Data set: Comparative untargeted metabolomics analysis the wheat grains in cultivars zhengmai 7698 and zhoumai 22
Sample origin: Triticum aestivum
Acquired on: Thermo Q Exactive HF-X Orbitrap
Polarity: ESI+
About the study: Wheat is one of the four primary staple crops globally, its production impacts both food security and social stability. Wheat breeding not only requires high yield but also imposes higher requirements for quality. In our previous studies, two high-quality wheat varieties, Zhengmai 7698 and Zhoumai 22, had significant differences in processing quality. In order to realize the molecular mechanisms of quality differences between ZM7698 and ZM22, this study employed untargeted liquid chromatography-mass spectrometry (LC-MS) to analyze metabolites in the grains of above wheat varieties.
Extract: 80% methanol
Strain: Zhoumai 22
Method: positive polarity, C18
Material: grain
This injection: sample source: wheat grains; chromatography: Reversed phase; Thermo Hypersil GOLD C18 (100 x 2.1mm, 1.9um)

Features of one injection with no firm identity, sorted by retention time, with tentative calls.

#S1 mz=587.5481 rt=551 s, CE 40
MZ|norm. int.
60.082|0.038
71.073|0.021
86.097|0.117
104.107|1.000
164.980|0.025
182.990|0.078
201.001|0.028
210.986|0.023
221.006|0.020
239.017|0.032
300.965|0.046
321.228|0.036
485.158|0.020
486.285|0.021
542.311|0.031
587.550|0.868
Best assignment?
Low-mass fragments fit 104.107 C5H14NO+, 86.097 C5H12N+. Often a marker: 104.107 (choline); isomers are possible.

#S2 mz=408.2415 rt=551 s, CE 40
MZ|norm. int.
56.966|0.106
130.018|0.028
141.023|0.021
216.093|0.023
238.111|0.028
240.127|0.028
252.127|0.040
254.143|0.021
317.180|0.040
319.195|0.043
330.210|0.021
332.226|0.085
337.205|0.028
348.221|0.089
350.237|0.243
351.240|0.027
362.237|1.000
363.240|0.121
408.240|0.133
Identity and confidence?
Ranked ion formulas (unconfirmed): C19H38NO6S+, score 0.40. Losses from the precursor: CH2O2 to 362.237.

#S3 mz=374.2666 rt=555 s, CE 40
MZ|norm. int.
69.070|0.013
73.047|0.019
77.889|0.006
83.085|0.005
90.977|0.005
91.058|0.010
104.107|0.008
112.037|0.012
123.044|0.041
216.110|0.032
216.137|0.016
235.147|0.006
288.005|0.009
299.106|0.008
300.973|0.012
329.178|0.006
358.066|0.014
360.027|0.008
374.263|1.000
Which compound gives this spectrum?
Low-mass fragments fit 123.044 C7H7O2+, 104.107 C5H14NO+, 83.085 C6H11+, 69.070 C5H9+. Often a marker: 104.107 (choline); isomers are possible.

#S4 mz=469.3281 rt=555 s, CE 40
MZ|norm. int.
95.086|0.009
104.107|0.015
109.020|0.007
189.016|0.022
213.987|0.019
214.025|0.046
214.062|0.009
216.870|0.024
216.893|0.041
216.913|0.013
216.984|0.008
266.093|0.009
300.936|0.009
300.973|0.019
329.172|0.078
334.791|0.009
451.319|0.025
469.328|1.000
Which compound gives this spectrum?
Best ion formula, uncertain: C28H46NaO4+.

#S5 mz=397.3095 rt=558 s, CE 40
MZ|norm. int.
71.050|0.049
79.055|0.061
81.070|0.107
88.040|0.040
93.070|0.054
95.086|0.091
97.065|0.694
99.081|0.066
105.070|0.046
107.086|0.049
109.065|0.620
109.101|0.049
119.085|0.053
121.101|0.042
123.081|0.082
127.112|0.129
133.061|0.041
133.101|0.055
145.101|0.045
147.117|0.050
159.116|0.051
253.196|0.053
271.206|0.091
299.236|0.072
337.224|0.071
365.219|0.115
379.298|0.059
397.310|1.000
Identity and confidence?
Likely formula C27H40O2 ([M+H]+, ion C27H41O2+). Likely class: Steroids and steroid derivatives. (p = 0.87).
Peak formulas, by exact mass: 71.050 = C4H7O+ | 79.055 = C6H7+ | 81.070 = C6H9+ | 93.070 = C7H9+ | 95.086 = C7H11+ | 97.065 = C6H9O+ | 99.081 = C6H11O+ | 105.070 = C8H9+ | 107.086 = C8H11+ | 109.065 = C7H9O+ | 109.101 = C8H13+ | 119.085 = C9H11+ | 121.101 = C9H13+ | 123.081 = C8H11O+ | 127.112 = C8H15O+ | 133.101 = C10H13+ | 145.101 = C11H13+ | 147.117 = C11H15+ | 159.116 = C12H15+ | 253.196 = C19H25+ | 271.206 = C19H27O+ | 397.310 = precursor
Possible structures for C27H40O2 [M+H]+ (probability): CC(C)C(=O)C=CC(C)C1CCC2C3CCC4=CC(=O)CCC4(C)C3CCC12C (in silico) 0.10 | C=CC(C)CC(=O)C(C)C1CCC2C3CCC4=CC(=O)CCC4(C)C3CCC12C 0.05 | C=C1CCC(O)CC1=CC=C1CCCC2(C)C1CCC2C(C)C=CC(=O)C(C)C 0.05 | something else 0.80

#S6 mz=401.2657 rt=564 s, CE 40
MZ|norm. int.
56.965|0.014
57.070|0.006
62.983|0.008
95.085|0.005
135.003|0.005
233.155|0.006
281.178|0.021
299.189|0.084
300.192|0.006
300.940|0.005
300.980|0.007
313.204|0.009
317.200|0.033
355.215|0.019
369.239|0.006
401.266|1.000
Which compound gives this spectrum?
Low-mass fragments fit 95.085 C7H11+, 57.070 C4H9+.

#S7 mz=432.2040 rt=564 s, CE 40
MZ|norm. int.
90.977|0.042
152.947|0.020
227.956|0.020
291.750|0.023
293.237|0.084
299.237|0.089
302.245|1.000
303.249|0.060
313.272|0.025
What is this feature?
Ranked ion formulas (unconfirmed): C18H37NNaO5P2+, score 0.12.

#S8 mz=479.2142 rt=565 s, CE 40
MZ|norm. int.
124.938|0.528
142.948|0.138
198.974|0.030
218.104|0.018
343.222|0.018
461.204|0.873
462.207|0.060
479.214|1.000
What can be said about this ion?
Losses from the precursor: H2O to 461.204.
